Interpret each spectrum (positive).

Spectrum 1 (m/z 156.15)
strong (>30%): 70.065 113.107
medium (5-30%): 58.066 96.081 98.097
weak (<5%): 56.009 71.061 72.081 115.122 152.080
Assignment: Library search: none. No formula scored well. Low-mass fragments fit 113.107 C6H13N2+, 98.097 C6H12N+, 96.081 C6H10N+, 70.065 C4H8N+, 58.066 C3H8N+. Commonly read as 70.065 (proline immonium), though other structures fit. Eluted at 330 s.

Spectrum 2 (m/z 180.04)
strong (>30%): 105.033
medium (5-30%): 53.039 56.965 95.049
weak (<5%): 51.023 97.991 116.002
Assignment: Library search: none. No formula scored well. Low-mass fragments fit 53.039 C4H5+. Eluted at 336 s.

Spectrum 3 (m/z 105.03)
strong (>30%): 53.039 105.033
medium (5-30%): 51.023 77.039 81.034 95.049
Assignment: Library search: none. No formula scored well. Low-mass fragments fit 81.034 C5H5O+, 53.039 C4H5+, 51.023 C4H3+. Eluted at 341 s.

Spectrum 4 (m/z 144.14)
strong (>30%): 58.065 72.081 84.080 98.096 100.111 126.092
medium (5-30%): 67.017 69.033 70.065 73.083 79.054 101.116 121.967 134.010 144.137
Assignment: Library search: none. No formula scored well. Low-mass fragments fit 72.081 C4H10N+, 70.065 C4H8N+, 58.065 C3H8N+. Eluted at 341 s.

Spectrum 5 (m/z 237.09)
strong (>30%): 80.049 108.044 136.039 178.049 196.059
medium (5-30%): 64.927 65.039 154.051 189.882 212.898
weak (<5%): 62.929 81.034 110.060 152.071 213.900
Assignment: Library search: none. No formula scored well. Low-mass fragments fit 80.049 C5H6N+, 65.039 C5H5+. Eluted at 343 s.

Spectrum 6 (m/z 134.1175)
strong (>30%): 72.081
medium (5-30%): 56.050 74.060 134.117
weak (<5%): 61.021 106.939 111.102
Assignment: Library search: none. No formula scored well. Low-mass fragments fit 74.060 C3H8NO+, 72.081 C4H10N+. Eluted at 357 s.

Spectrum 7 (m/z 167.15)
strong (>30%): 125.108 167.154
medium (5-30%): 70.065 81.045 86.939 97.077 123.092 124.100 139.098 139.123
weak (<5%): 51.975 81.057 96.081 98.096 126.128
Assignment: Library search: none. No formula scored well. Eluted at 363 s.

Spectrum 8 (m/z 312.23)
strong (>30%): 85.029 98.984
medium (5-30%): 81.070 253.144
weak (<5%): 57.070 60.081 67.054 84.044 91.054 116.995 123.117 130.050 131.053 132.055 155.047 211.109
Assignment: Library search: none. No formula scored well. Low-mass fragments fit 85.029 C4H5O2+, 81.070 C6H9+. Commonly read as 85.029 (the acylcarnitine marker), though other structures fit. Eluted at 380 s.

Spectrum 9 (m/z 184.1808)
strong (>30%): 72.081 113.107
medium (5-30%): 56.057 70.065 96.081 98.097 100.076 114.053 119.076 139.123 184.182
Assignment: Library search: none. No formula scored well. Low-mass fragments fit 139.123 C8H15N2+, 113.107 C6H13N2+, 98.097 C6H12N+, 96.081 C6H10N+, 72.081 C4H10N+, 70.065 C4H8N+. Commonly read as 70.065 (proline immonium), though other structures fit. Eluted at 387 s.

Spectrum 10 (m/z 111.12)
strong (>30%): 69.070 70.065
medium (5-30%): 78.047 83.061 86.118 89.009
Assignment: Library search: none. No formula scored well. Eluted at 389 s.

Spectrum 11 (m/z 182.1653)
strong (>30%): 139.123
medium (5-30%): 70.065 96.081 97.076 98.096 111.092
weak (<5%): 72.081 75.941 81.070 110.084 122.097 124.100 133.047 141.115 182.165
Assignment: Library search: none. No formula scored well. Low-mass fragments fit 139.123 C8H15N2+, 111.092 C6H11N2+, 97.076 C5H9N2+, 96.081 C6H10N+, 70.065 C4H8N+. Commonly read as 70.065 (proline immonium), though other structures fit. Eluted at 394 s.

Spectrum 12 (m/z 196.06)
strong (>30%): 80.050 100.075 108.044 136.039 169.133 178.049 196.060
medium (5-30%): 81.034 98.984 121.029 154.050
weak (<5%): 65.039 74.082 75.975 76.000 110.060 154.154
Assignment: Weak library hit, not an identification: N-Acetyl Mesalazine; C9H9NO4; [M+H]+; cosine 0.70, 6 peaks. No formula scored well. Low-mass fragments fit 154.050 C7H8NO3+, 108.044 C6H6NO+, 80.050 C5H6N+. Eluted at 399 s.

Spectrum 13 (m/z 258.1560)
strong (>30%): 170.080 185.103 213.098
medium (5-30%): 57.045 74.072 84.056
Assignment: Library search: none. No formula scored well. Low-mass fragments fit 74.072 C2H8N3+, 57.045 C2H5N2+. Eluted at 408 s.

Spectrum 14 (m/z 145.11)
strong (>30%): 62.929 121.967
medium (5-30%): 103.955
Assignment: Likely inorganic or metal-containing ion. Eluted at 412 s.

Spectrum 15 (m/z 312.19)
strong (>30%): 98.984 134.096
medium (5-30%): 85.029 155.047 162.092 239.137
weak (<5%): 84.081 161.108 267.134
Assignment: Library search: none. No formula scored well. Low-mass fragments fit 134.096 C9H12N+, 85.029 C4H5O2+. Eluted at 419 s.

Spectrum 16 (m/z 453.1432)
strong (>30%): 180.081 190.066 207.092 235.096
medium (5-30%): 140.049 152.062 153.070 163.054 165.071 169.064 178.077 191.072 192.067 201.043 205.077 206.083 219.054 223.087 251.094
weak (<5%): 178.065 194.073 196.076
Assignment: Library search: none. No formula scored well. Low-mass fragments fit 153.070 C12H9+. Eluted at 424 s.

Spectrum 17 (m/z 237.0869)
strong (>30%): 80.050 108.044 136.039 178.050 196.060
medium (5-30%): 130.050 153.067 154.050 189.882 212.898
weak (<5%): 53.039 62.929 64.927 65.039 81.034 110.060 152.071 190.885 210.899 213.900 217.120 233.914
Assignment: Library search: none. No formula scored well. Low-mass fragments fit 154.050 C7H8NO3+, 130.050 C5H8NO3+, 108.044 C6H6NO+, 80.050 C5H6N+. Eluted at 426 s.

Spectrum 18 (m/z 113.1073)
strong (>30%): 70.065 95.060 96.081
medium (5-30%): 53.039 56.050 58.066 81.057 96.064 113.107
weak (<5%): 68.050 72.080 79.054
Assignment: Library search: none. No formula scored well. Low-mass fragments fit 96.081 C6H10N+, 70.065 C4H8N+, 58.066 C3H8N+, 56.050 C3H6N+, 53.039 C4H5+. Commonly read as 70.065 (proline immonium), though other structures fit. Eluted at 430 s.

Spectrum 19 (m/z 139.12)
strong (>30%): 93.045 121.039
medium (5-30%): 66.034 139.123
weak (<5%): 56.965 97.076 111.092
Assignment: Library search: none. No formula scored well. Eluted at 434 s.

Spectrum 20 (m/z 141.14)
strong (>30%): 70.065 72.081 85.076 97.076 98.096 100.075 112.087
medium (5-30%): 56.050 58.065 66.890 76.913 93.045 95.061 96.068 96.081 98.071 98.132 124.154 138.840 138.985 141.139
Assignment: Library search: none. No formula scored well. Low-mass fragments fit 98.096 C6H12N+, 97.076 C5H9N2+, 96.081 C6H10N+, 85.076 C4H9N2+, 72.081 C4H10N+, 70.065 C4H8N+, 58.065 C3H8N+, 56.050 C3H6N+. Commonly read as 70.065 (proline immonium), though other structures fit. Eluted at 437 s.

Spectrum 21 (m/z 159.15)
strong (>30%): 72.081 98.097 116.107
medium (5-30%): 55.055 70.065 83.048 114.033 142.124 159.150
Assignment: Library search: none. No formula scored well. Low-mass fragments fit 98.097 C6H12N+, 72.081 C4H10N+, 70.065 C4H8N+, 55.055 C4H7+. Commonly read as 70.065 (proline immonium), though other structures fit. Eluted at 440 s.

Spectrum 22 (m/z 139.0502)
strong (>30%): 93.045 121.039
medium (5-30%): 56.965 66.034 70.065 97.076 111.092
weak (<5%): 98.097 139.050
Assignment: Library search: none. No formula scored well. Low-mass fragments fit 93.045 C5H5N2+, 66.034 C4H4N+. Eluted at 446 s.

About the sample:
Organism: Homo sapiens
Acquired on: Q Exactive
Study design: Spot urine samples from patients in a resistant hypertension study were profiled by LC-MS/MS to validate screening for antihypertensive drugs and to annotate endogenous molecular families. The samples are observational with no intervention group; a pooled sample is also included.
Clinical group: resistant hypertension patients
Smoking: NonSmoker
Material: urine
Method: pHILIC, Q Exactive, positive mode MS/MS
Extract: chloroform/methanol/water (1:3:1)
Data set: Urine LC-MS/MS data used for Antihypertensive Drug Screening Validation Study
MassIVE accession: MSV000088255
